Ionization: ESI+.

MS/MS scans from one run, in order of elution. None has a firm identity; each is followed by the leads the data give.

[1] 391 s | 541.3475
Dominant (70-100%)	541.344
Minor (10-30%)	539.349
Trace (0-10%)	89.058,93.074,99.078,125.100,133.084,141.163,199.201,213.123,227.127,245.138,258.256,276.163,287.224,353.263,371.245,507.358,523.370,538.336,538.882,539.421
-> Precursor loses H2S to 507.358. Small ions: 141.163 C10H21+. No confident formula. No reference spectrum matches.

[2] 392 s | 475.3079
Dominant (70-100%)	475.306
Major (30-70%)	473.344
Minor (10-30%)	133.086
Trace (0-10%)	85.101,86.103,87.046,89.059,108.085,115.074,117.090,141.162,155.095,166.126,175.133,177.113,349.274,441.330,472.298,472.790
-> Small ions: 133.086 C6H13O3+, 89.059 C4H9O2+, 85.101 C6H13+. No confident formula. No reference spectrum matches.

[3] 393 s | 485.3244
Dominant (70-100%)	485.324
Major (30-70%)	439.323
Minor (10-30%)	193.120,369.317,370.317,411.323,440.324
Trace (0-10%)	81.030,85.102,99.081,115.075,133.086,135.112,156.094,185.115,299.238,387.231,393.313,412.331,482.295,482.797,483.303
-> Precursor loses C2H2O3 to 411.323. Composition C30H45O5+; not identified further. This scan alone may not settle the call.

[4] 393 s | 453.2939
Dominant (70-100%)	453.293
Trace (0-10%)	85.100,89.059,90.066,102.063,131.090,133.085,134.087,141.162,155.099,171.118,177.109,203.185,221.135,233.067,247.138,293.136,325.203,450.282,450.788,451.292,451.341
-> Small ions: 141.162 C10H21+, 133.085 C6H13O3+, 89.059 C4H9O2+. No confident formula. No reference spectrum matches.

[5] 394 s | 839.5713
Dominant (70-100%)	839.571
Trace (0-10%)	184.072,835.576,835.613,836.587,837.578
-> Tentative composition C41H84NaO15+. This ion alone may not settle the call.

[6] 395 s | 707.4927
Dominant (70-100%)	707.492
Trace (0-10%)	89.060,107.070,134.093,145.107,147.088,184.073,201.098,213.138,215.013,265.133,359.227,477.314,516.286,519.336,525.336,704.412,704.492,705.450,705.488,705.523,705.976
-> Small ions: 107.070 C4H11O3+, 89.060 C4H9O2+. No confident formula. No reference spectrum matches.

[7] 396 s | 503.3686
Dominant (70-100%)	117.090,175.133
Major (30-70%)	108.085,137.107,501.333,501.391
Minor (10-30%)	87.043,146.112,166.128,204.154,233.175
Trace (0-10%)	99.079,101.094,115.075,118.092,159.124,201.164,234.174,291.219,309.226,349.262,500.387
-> Small ions: 137.107 C8H13N2+, 117.090 C6H13O2+, 115.075 C6H11O2+, 87.043 C4H7O2+. No confident formula. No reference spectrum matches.

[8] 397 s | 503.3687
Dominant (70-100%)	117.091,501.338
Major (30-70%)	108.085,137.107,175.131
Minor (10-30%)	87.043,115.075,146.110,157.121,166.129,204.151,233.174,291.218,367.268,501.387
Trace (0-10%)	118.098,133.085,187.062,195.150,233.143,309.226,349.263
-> Small ions: 157.121 C9H17O2+, 137.107 C8H13N2+, 118.098 C4H12N3O+, 117.091 C6H13O2+, 115.075 C6H11O2+, 87.043 C4H7O2+. No confident formula. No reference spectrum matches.

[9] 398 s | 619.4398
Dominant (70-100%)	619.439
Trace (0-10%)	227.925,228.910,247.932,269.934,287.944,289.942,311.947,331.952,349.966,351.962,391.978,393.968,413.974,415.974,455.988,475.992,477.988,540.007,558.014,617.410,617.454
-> Composition C31H64NaO10+; not identified further. This ion alone may not settle the call.

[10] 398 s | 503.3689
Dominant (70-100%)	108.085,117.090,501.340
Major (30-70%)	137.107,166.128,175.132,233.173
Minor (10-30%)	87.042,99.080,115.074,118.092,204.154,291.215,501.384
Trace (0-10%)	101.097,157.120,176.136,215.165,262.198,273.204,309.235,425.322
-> Small ions: 137.107 C8H13N2+, 99.080 C6H11O+. No confident formula. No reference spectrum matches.

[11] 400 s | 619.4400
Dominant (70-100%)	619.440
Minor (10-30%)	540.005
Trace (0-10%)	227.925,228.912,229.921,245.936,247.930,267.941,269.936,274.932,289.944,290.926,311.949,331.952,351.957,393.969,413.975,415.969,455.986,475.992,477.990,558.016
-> Composition C31H64NaO10+; not identified further. This ion alone may not settle the call.

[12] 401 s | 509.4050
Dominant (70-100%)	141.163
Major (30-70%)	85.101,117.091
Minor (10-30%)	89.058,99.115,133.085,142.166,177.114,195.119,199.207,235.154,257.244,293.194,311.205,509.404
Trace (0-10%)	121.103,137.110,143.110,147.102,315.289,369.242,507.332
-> Likely formula C27H56O8 ([M+H]+, ion C27H57O8+). This scan alone may not settle the call.

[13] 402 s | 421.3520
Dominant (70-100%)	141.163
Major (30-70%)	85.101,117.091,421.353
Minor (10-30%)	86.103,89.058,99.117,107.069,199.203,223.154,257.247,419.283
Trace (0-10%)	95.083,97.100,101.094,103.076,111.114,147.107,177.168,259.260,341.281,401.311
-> Likely formula C23H48O6 ([M+H]+, ion C23H49O6+). This scan alone may not settle the call.

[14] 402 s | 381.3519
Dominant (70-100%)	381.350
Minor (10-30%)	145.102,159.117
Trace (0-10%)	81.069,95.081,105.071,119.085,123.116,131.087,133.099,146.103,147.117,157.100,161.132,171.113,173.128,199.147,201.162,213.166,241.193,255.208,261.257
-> Composition C28H45+; not identified further.

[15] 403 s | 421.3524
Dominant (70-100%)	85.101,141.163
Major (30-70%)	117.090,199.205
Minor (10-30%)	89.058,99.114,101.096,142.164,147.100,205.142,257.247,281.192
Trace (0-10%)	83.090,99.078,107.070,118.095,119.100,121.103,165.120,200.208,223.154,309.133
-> Likely formula C23H48O6 ([M+H]+, ion C23H49O6+).
Structure candidates for C23H48O6 [M+H]+, most likely first: 0.10 CCCCCCCCCCOCC(C)OCC(C)OCC(C)OCCOCCO (in silico) | 0.90 other

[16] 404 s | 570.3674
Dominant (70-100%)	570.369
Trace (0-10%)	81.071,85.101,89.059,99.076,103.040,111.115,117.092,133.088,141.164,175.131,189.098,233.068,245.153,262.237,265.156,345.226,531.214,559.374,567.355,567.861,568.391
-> Small ions: 89.059 C4H9O2+, 85.101 C6H13+. No confident formula. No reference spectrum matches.

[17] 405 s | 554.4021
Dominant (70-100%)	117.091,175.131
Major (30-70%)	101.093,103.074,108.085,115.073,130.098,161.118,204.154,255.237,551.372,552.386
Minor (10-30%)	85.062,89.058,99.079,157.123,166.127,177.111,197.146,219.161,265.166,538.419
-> No confident formula. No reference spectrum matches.

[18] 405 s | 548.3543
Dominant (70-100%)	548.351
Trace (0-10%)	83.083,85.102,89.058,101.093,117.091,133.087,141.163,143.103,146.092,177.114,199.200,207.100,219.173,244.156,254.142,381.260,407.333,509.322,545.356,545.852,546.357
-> Precursor loses C2H8NO4P to 407.333. Small ions: 141.163 C10H21+, 117.091 C6H13O2+. No confident formula. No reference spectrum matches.

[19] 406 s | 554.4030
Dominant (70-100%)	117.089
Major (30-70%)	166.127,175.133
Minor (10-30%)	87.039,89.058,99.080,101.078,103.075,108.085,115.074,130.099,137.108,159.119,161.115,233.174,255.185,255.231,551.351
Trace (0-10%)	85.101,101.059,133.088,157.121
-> Small ions: 103.075 C5H11O2+, 101.059 C5H9O2+, 85.101 C6H13+. No confident formula. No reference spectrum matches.

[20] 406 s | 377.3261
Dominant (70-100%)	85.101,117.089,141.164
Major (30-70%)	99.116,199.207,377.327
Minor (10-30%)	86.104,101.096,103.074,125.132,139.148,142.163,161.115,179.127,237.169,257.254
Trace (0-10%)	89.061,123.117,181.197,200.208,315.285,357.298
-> Small ions: 139.148 C10H19+, 125.132 C9H17+, 123.117 C9H15+, 99.116 C7H15+, 85.101 C6H13+. No confident formula. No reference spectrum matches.

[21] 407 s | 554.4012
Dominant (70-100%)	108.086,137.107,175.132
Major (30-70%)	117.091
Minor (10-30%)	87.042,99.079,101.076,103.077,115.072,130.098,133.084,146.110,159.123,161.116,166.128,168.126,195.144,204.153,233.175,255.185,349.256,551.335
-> Small ions: 161.116 C8H17O3+, 159.123 C6H15N4O+, 137.107 C8H13N2+, 117.091 C6H13O2+. No confident formula. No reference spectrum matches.

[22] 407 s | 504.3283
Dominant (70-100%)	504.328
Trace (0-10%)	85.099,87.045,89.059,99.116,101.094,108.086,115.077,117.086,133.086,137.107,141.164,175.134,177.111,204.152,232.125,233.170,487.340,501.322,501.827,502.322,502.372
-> Small ions: 137.107 C8H13N2+, 133.086 C6H13O3+, 99.116 C7H15+, 89.059 C4H9O2+. No confident formula. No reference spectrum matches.
